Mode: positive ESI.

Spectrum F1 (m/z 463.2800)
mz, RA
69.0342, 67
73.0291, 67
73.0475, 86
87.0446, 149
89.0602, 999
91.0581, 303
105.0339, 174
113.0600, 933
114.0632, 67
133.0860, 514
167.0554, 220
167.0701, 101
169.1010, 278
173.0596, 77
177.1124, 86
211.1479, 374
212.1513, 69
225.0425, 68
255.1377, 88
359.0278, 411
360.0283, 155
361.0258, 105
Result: Low-mass fragments fit 113.0600 C6H9O2+, 89.0602 C4H9O2+, 87.0446 C4H7O2+, 73.0291 C3H5O2+, 69.0342 C4H5O+. Commonly read as 89.0602 (polyethylene glycol unit), though other structures fit. It comes off at 14.9 min.

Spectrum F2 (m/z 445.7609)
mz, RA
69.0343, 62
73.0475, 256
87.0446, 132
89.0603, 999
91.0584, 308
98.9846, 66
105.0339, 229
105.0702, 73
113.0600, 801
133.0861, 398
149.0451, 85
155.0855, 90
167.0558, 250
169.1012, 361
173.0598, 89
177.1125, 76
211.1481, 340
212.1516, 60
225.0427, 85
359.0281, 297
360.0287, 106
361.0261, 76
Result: Low-mass fragments fit 155.0855 C12H11+, 113.0600 C6H9O2+, 105.0702 C8H9+, 89.0603 C4H9O2+, 87.0446 C4H7O2+, 69.0343 C4H5O+. Commonly read as 89.0603 (polyethylene glycol unit), though other structures fit. It comes off at 14.9 min.

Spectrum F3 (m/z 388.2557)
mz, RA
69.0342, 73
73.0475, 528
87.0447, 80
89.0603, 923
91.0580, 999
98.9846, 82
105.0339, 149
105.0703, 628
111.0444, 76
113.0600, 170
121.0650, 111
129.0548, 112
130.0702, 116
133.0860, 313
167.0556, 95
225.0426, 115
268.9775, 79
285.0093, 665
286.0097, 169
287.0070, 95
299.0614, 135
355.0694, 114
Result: Low-mass fragments fit 113.0600 C6H9O2+, 111.0444 C6H7O2+, 105.0703 C8H9+, 89.0603 C4H9O2+, 87.0447 C4H7O2+, 69.0342 C4H5O+. Commonly read as 89.0603 (polyethylene glycol unit), though other structures fit. It comes off at 14.9 min.

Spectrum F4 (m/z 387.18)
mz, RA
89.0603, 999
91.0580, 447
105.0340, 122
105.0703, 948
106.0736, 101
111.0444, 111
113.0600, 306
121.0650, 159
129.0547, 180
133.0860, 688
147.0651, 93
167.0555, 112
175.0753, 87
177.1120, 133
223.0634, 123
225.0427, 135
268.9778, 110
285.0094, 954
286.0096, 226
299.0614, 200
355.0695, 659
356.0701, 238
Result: Low-mass fragments fit 113.0600 C6H9O2+, 111.0444 C6H7O2+, 105.0703 C8H9+, 89.0603 C4H9O2+. Commonly read as 89.0603 (polyethylene glycol unit), though other structures fit. It comes off at 14.9 min.

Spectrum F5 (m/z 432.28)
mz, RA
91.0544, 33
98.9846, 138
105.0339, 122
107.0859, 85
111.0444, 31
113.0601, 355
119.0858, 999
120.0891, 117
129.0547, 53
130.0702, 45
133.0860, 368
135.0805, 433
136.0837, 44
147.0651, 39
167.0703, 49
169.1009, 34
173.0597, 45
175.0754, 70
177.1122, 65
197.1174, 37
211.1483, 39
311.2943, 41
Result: Low-mass fragments fit 119.0858 C9H11+, 113.0601 C6H9O2+, 107.0859 C8H11+. It comes off at 14.9 min.

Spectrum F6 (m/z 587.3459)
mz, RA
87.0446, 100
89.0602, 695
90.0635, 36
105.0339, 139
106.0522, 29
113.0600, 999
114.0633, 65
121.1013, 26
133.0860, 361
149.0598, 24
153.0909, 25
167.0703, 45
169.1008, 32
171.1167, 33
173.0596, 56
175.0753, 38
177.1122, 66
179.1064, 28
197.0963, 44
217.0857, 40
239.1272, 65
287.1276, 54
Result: Low-mass fragments fit 113.0600 C6H9O2+, 89.0602 C4H9O2+, 87.0446 C4H7O2+. Commonly read as 89.0602 (polyethylene glycol unit), though other structures fit. It comes off at 14.9 min.

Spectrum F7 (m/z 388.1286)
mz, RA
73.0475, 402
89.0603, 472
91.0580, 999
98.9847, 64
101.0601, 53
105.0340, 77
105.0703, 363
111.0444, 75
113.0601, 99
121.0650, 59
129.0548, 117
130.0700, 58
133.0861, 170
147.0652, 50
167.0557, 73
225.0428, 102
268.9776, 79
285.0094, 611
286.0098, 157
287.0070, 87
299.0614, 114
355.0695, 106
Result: Reads as siloxane background ion. It comes off at 14.9 min.

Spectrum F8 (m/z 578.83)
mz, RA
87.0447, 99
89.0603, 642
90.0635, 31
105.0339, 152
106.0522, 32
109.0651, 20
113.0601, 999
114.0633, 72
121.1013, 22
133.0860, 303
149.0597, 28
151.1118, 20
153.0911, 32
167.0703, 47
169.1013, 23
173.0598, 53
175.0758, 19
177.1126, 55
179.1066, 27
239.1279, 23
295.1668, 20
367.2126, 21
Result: Low-mass fragments fit 113.0601 C6H9O2+, 89.0603 C4H9O2+, 87.0447 C4H7O2+. Commonly read as 89.0603 (polyethylene glycol unit), though other structures fit. It comes off at 14.9 min.

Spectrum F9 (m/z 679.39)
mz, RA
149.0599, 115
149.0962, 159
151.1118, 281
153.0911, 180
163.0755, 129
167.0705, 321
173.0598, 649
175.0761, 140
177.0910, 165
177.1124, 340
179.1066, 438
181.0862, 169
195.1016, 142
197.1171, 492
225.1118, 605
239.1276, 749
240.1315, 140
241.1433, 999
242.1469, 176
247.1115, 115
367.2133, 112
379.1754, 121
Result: Unassigned. It comes off at 14.9 min.

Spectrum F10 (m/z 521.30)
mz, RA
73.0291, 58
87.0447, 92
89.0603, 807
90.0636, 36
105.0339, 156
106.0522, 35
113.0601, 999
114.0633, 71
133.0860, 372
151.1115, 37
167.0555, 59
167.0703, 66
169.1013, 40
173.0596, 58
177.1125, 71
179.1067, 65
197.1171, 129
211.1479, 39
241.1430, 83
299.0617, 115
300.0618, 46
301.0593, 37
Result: Low-mass fragments fit 113.0601 C6H9O2+, 89.0603 C4H9O2+, 87.0447 C4H7O2+, 73.0291 C3H5O2+. Commonly read as 89.0603 (polyethylene glycol unit), though other structures fit. It comes off at 14.9 min.

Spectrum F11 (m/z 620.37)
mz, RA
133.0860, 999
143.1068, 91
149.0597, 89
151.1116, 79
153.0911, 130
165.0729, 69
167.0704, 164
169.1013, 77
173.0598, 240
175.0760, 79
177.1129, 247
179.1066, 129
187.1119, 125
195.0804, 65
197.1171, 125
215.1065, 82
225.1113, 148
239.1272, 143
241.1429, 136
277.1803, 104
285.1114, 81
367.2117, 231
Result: Low-mass fragments fit 169.1013 C13H13+. It comes off at 14.9 min.

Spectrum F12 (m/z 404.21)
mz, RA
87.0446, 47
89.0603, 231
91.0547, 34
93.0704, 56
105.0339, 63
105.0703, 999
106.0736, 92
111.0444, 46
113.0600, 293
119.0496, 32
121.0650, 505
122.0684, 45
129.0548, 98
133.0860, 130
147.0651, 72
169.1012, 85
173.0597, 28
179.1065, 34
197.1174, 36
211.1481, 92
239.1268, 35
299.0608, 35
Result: Low-mass fragments fit 169.1012 C13H13+, 121.0650 C8H9O+, 113.0600 C6H9O2+, 105.0703 C8H9+, 93.0704 C7H9+, 89.0603 C4H9O2+. Commonly read as 89.0603 (polyethylene glycol unit), though other structures fit. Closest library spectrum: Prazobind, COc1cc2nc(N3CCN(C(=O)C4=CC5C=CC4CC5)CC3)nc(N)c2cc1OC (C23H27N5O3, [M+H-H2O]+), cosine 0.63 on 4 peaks; too weak to name it. It comes off at 15.0 min.

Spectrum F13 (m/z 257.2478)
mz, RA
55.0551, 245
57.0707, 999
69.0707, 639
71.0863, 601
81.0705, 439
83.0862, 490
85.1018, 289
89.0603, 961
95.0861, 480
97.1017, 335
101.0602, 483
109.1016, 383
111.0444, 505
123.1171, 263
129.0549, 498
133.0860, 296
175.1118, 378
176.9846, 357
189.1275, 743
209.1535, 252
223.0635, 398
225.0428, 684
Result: Low-mass fragments fit 101.0602 C5H9O2+, 97.1017 C7H13+, 89.0603 C4H9O2+, 85.1018 C6H13+, 83.0862 C6H11+, 71.0863 C5H11+, 69.0707 C5H9+, 57.0707 C4H9+, 55.0551 C4H7+. Commonly read as 89.0603 (polyethylene glycol unit), though other structures fit. It comes off at 15.0 min.

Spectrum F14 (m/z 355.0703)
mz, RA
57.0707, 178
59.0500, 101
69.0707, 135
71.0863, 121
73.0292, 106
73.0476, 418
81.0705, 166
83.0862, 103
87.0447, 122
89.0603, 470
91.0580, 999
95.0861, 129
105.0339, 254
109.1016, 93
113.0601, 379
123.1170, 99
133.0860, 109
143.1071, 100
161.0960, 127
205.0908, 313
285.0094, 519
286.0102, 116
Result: Low-mass fragments fit 143.1071 C8H15O2+, 123.1170 C9H15+, 113.0601 C6H9O2+, 109.1016 C8H13+, 95.0861 C7H11+, 89.0603 C4H9O2+, 87.0447 C4H7O2+, 83.0862 C6H11+, 81.0705 C6H9+, 73.0292 C3H5O2+, 71.0863 C5H11+, 69.0707 C5H9+, 59.0500 C3H7O+, 57.0707 C4H9+. Commonly read as 89.0603 (polyethylene glycol unit), though other structures fit. It comes off at 15.0 min.

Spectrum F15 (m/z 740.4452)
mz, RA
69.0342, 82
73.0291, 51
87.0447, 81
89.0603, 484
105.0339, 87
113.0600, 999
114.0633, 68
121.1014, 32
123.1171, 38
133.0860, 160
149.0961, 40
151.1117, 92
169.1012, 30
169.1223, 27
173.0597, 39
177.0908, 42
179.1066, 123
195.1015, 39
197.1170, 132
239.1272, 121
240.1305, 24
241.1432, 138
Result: Low-mass fragments fit 113.0600 C6H9O2+, 89.0603 C4H9O2+, 87.0447 C4H7O2+, 73.0291 C3H5O2+, 69.0342 C4H5O+. Commonly read as 89.0603 (polyethylene glycol unit), though other structures fit. It comes off at 15.0 min.

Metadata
Sample origin: Theonella swinhoei
Instrument: Q Exactive
Preparation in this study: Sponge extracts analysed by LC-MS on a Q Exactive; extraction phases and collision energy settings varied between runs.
Dataset: Theonella swinhoei (white chemotype)
